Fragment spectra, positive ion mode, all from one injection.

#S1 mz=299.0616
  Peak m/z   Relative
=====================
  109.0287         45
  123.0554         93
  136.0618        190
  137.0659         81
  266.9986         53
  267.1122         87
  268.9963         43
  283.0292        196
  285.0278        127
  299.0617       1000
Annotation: By mass alone: 136.0618 C5H6N5+. Often a marker: 136.0618 (protonated adenine); isomers are possible. Observed at 0.5 min.

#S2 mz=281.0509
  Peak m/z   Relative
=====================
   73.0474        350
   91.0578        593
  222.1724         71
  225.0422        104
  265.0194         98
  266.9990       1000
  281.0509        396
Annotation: Likely siloxane background ion. Observed at 0.5 min.

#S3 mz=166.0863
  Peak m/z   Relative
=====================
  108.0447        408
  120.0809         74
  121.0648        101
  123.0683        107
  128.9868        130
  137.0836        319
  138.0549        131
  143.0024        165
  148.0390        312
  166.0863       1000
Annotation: Ion C9H12NO2+, likely [M+H]+ of C9H11NO2; structure open. Observed at 0.6 min.
Annotated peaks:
- 166.0863 = C9H12NO2+ precursor
- 138.0549 = C7H8NO2+ (C2H4 lost)
- 137.0836 = C8H11NO+•
- 123.0683 = C7H9NO+•
- 121.0648 = C8H9O+ (CH3NO lost)
- 120.0809 = C8H10N+ (CH2O2 lost)
- 108.0447 = C6H6NO+ (C3H6O lost)

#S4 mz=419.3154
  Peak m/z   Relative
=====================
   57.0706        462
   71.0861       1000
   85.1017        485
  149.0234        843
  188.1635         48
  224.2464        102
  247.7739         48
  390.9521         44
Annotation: Ion C26H43O4+, likely [M+H]+ of C26H42O4; structure open. Class: Benzene and substituted derivatives. Observed at 0.6 min.
Candidates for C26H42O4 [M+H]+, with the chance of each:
- Diisononyl phthalate, CC(C)CCCCCCOC(=O)c1ccccc1C(=O)OCCCCCCC(C)C: 0.30
- Bis(3,5,5-trimethylhexyl) phthalate, CC(CCOC(=O)c1ccccc1C(=O)OCCC(C)CC(C)(C)C)CC(C)(C)C: 0.05
- bis(2,4-dimethylheptyl) benzene-1,2-dicarboxylate, CCCC(C)CC(C)COC(=O)c1ccccc1C(=O)OCC(C)CC(C)CCC: 0.03
- none of these: 0.62
Annotated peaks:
- 149.0234 = C8H5O3+
- 85.1017 = C6H13+
- 71.0861 = C5H11+
- 57.0706 = C4H9+

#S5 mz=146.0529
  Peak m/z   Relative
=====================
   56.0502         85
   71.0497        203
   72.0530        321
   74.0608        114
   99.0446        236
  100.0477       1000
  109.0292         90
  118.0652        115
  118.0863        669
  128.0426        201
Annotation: Ion formula C6H9O4+; adduct and structure open. The selected precursor is its M+1 isotope peak. Observed at 0.6 min.

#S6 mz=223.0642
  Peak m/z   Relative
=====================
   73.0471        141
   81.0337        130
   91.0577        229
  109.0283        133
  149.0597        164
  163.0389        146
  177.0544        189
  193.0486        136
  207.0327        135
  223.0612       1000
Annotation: By mass alone: 81.0337 C5H5O+. Observed at 0.5 min.

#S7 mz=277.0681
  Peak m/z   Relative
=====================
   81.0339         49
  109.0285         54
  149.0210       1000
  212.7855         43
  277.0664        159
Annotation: Ion formula probably C12H14NaO6+. This scan alone may not settle the call. Observed at 0.5 min.
Annotated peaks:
- 277.0664 = C12H14NaO6+ precursor
- 149.0210 = C6H6NaO3+
- 109.0285 = C6H5O2+
- 81.0339 = C5H5O+

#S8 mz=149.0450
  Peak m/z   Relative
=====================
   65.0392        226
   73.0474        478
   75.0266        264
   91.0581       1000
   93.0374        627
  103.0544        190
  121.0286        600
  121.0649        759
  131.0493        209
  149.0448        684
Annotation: No annotation. Observed at 0.6 min.

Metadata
The study covers: Botrytis cinerea, Bacillus subtilis
Acquired on: Q Exactive HF
Preparation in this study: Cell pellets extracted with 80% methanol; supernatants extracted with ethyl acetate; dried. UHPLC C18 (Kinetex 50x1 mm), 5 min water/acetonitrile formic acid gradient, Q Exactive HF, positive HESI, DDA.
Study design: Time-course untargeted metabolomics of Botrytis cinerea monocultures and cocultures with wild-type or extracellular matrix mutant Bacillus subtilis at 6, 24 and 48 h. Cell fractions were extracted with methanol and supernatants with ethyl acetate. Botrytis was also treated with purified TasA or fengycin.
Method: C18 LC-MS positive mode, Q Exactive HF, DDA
Dataset: Botrytis-Bacillus - Interaction
Accession: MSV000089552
